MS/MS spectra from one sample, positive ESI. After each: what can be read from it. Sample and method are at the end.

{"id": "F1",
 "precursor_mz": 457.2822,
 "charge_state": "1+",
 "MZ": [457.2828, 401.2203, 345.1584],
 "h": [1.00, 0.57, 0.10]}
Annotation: Ion C28H42O3P+, likely [M+H]+ of C28H41O3P; structure open. Retention time: 1768 s.
Ranked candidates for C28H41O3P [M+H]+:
- CC(C)(C)c1cc(C(C)(C)C)c2op(O)oc3c(C(C)(C)C)cc(C(C)(C)C)cc3c2c1: 27%
- not listed: 73%
Peak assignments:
- m/z 457.2828 precursor
- m/z 401.2203 C24H34O3P+ (loss of C4H8)
- m/z 345.1584 C20H26O3P+ (loss of C8H16)

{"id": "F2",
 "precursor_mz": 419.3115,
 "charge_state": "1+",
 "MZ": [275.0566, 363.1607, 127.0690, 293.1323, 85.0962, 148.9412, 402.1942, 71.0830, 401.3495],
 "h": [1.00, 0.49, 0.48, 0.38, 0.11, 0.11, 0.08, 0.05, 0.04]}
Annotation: Ion C26H43O4+, likely [M+H]+ of C26H42O4; structure open. Much of the strong signal is not assigned to this ion. Retention time: 1761 s.

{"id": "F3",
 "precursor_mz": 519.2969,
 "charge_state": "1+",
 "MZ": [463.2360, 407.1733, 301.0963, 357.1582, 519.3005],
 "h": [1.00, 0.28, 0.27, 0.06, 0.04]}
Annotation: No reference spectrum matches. Ranked ion formulas (unconfirmed): C33H44O3P+ (100% of fragment height). Losses from the precursor: C4H8 to 463.2360. Retention time: 1763 s.

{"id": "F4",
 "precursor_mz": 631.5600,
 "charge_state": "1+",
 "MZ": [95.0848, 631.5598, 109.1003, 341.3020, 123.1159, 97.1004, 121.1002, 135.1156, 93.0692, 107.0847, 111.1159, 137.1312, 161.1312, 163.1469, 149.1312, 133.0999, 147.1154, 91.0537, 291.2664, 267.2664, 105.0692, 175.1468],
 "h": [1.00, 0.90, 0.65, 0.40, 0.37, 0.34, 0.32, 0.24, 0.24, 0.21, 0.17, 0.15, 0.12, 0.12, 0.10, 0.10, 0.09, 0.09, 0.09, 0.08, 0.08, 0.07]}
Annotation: Ion C41H75O4+, likely [M+H-H2O]+ of C41H76O5; structure open. Class: Glycerolipids. Retention time: 1821 s.
Peak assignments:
- m/z 631.5598 precursor
- m/z 341.3020 C21H41O3+
- m/z 291.2664 C20H35O+
- m/z 267.2664 C18H35O+
- m/z 175.1468 C13H19+
- m/z 163.1469 C12H19+
- m/z 161.1312 C12H17+
- m/z 149.1312 C11H17+
- m/z 147.1154 C11H15+
- m/z 137.1312 C10H17+
- m/z 135.1156 C10H15+
- m/z 133.0999 C10H13+
- m/z 123.1159 C9H15+
- m/z 121.1002 C9H13+
- m/z 111.1159 C8H15+
- m/z 109.1003 C8H13+
- m/z 107.0847 C8H11+
- m/z 105.0692 C8H9+
- m/z 97.1004 C7H13+
- m/z 95.0848 C7H11+
- m/z 93.0692 C7H9+
- m/z 91.0537 C7H7+

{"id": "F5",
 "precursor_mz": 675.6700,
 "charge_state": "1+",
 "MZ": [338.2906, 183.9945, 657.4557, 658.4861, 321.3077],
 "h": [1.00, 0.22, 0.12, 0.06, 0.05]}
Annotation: Tentative composition C44H87N2O2+. This scan alone may not settle the call. Retention time: 1800 s.

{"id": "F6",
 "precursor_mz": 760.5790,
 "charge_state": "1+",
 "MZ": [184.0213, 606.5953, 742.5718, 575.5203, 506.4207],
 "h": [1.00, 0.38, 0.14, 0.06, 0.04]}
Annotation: Tentative composition C42H83NO8P+. This scan alone may not settle the call. Retention time: 1843 s.

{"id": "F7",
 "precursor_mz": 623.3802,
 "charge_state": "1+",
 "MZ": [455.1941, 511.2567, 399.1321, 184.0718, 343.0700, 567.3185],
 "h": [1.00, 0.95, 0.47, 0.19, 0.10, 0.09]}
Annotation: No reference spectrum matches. Ranked ion formulas (unconfirmed): C38H56O5P+ (97% of fragment height). The first would be C38H55O5P as [M+H]+. Under C38H56O5P+: fragment formulas: 567.3185 C34H48O5P+, 511.2567 C30H40O5P+, 455.1941 C26H32O5P+, 399.1321 C22H24O5P+, 343.0700 C18H16O5P+. Retention time: 1782 s.

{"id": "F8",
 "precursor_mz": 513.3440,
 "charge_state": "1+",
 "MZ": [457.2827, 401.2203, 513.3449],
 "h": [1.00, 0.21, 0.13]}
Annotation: Tentative composition C32H50O3P+. Retention time: 1763 s.
Ranked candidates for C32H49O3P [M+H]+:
- CC(C)COp1oc2c(C(C)(C)C)cc(C(C)(C)C)cc2c2cc(C(C)(C)C)cc(C(C)(C)C)c2o1: 12%
- CCCCOp1oc2c(C(C)(C)C)cc(C(C)(C)C)cc2c2cc(C(C)(C)C)cc(C(C)(C)C)c2o1 (in silico): 8%
- CC(C)COp1oc2c(CC(C)C)cc(CC(C)C)cc2c2cc(CC(C)C)cc(CC(C)C)c2o1: 4%
- not listed: 76%
Peak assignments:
- m/z 513.3449 precursor
- m/z 457.2827 C28H42O3P+ (loss of C4H8)
- m/z 401.2203 C24H34O3P+ (loss of C8H16)

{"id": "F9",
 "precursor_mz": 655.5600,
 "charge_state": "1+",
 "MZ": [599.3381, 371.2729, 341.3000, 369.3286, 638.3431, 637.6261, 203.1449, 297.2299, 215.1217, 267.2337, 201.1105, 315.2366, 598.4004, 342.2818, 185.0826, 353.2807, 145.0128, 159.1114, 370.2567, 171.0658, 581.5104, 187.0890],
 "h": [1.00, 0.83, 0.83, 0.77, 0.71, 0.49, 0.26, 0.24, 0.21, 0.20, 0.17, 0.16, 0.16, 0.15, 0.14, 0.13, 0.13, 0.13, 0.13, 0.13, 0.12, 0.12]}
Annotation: The ion is C43H75O4+. This scan alone may not settle the call. Much of the strong signal is not assigned to this ion. Retention time: 1802 s.

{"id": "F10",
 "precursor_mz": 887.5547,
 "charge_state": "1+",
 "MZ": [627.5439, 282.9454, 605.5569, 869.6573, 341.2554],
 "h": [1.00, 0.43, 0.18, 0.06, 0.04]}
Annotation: Ion C47H84O13P+, likely [M+H]+ of C47H83O13P; structure open. This scan alone may not settle the call. Retention time: 1795 s.
Peak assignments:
- m/z 605.5569 C36H78O4P+
- m/z 282.9454 C6H4O11P+

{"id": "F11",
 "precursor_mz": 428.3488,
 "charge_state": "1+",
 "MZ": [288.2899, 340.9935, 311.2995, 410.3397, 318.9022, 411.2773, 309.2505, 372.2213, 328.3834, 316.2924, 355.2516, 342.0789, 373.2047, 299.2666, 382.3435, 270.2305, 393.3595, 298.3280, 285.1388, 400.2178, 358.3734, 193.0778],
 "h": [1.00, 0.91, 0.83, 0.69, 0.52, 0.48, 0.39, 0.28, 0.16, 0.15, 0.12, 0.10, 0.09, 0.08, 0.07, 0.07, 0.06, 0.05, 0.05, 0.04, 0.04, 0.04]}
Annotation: Tentative composition C28H46NO2+. This scan alone may not settle the call. Much of the strong signal is not assigned to this ion. Retention time: 1801 s.

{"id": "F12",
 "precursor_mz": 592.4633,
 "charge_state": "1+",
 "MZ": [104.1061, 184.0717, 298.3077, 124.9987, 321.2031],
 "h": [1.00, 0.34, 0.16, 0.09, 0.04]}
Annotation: Ion C32H67NO6P+, likely [M+H]+ of C32H66NO6P; structure open. Retention time: 1844 s.
Peak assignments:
- m/z 298.3077 C19H40NO+
- m/z 184.0717 C5H15NO4P+
- m/z 124.9987 C2H6O4P+
- m/z 104.1061 C5H14NO+

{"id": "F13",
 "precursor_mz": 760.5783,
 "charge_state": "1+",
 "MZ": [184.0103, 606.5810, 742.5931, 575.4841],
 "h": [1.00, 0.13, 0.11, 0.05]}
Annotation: Tentative composition C42H83NO8P+. This scan alone may not settle the call. Retention time: 1781 s.

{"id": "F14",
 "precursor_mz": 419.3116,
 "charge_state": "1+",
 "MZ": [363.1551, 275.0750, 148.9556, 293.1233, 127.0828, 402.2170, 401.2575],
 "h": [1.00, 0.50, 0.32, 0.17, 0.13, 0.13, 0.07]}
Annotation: The ion is C26H43O4+. This scan alone may not settle the call. Much of the strong signal is not assigned to this ion. Retention time: 1834 s.

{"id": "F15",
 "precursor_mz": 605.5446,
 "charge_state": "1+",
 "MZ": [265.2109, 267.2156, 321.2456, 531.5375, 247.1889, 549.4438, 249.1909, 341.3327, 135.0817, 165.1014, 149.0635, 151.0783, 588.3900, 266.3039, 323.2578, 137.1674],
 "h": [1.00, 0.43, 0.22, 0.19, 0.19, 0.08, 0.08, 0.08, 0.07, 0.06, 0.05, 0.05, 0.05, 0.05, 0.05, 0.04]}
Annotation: The ion is C39H73O4+. This scan alone may not settle the call. Retention time: 1755 s.

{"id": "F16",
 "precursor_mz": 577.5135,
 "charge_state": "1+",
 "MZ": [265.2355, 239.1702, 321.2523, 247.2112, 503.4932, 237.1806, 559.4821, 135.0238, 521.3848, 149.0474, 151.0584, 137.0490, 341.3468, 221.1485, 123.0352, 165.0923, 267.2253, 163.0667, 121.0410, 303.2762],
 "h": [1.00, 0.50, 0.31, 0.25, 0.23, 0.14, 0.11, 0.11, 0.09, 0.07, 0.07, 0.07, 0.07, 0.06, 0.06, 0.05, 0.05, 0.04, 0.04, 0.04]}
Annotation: The ion is C37H69O4+. This scan alone may not settle the call. Retention time: 1789 s.

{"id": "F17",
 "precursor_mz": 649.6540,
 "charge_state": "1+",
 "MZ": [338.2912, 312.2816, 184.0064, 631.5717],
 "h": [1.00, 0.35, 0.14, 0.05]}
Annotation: Tentative composition C42H85N2O2+. This scan alone may not settle the call. Retention time: 1776 s.

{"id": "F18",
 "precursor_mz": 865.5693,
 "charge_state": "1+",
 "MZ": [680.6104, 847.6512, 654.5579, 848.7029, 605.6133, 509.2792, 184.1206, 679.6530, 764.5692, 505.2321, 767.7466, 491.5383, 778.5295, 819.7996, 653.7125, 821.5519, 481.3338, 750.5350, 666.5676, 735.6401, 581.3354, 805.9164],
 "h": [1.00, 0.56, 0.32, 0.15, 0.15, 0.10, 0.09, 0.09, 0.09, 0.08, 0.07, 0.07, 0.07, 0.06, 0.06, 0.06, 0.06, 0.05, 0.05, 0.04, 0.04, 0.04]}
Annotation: Tentative composition C45H86O13P+. Another ion of the same compound would help confirm this. Retention time: 1854 s.

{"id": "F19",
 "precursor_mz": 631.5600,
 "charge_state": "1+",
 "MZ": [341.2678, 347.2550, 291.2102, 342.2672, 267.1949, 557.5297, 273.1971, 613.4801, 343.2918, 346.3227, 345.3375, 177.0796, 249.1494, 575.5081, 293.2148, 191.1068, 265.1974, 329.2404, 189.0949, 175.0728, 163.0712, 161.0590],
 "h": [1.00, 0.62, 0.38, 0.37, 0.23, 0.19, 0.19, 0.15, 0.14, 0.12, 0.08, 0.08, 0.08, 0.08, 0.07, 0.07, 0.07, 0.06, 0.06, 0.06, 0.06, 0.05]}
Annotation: The ion is C41H75O4+. This scan alone may not settle the call. Retention time: 1761 s.

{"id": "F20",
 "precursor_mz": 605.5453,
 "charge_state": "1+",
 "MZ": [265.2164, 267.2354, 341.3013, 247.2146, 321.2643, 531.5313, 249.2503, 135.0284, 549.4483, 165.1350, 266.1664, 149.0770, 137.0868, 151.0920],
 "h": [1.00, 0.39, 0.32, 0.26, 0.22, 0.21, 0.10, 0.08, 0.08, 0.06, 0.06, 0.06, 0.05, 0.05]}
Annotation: The ion is C39H73O4+. This scan alone may not settle the call. Retention time: 1817 s.

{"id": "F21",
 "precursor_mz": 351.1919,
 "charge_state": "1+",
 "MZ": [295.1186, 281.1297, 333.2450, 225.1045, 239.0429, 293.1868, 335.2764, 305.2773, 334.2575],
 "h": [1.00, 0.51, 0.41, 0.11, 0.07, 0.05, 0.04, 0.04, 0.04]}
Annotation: The ion is C23H27O3+. This scan alone may not settle the call. Retention time: 1793 s.

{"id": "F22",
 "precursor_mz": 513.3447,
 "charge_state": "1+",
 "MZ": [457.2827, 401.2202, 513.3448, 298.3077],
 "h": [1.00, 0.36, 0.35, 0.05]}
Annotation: Tentative composition C32H50O3P+. Retention time: 1823 s.
Ranked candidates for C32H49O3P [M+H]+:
- CC(C)COp1oc2c(C(C)(C)C)cc(C(C)(C)C)cc2c2cc(C(C)(C)C)cc(C(C)(C)C)c2o1: 12%
- CCCCOp1oc2c(C(C)(C)C)cc(C(C)(C)C)cc2c2cc(C(C)(C)C)cc(C(C)(C)C)c2o1 (in silico): 8%
- CC(C)COp1oc2c(CC(C)C)cc(CC(C)C)cc2c2cc(CC(C)C)cc(CC(C)C)c2o1: 4%
- not listed: 76%
Peak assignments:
- m/z 513.3448 precursor
- m/z 457.2827 C28H42O3P+ (loss of C4H8)
- m/z 401.2202 C24H34O3P+ (loss of C8H16)

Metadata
Sample origin: Homo sapiens
Mass spectrometer: LTQ Orbitrap Velos
Preparation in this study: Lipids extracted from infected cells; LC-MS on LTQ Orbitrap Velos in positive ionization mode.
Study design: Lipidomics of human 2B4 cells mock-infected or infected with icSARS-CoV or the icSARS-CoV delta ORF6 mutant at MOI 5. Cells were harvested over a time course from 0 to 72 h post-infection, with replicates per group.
Time: 24 h post-infection
Dose: MOI 5
Strain: 2B4
Treatment: icSARS-CoV delta ORF6 mutant infection
Method: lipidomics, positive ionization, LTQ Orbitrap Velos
Material: cells
Study: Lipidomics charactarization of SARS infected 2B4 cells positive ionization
